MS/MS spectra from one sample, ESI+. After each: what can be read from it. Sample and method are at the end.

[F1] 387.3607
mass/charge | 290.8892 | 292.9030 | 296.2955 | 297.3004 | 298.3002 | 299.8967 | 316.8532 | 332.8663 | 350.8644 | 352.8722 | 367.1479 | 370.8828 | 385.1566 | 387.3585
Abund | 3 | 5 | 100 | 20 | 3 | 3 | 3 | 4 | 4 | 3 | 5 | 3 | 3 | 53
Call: Losses from the precursor: C3H9NO2 to 296.2955. Formula candidates: C22H47N2O3+ (score 0.08, explains 35%). tR 345 s.

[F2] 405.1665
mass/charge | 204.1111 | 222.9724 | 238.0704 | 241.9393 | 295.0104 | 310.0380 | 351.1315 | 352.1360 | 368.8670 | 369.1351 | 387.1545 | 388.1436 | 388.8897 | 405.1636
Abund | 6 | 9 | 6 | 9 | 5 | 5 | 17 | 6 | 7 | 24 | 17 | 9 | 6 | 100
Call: Losses from the precursor: H2O to 387.1545, 3 H2O to 351.1315. tR 346 s.

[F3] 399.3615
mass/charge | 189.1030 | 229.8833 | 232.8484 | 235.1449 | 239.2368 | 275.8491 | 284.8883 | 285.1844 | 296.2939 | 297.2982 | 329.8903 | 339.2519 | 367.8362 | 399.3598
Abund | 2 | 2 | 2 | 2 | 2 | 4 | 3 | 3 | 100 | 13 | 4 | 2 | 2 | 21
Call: Likely pendecamaine, CCCCCCCCCCCCCCCC(=O)NCCC[N+](C)(C)CC(=O)[O-] or a close isomer (C23H46N2O3, [M+H]+). This scan alone may not settle the call. tR 350 s.
Annotated peaks: 296.2939 C19H38NO+ (C4H9NO2 lost) | 399.3598 C23H47N2O3+ precursor
Candidates for C23H46N2O3 [M+H]+, with the chance of each: 76% pendecamaine, CCCCCCCCCCCCCCCC(=O)NCCC[N+](C)(C)CC(=O)[O-] | 24% other

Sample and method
Organism: Homo sapiens
Acquired on: maXis
This injection: clinical group: healthy; material: facial skin swab; extract: ethanol-water 1:1; method: C18 reverse phase, ESI positive, maXis
Study: Shiseido skin samples
Keywords: skin, beauty products
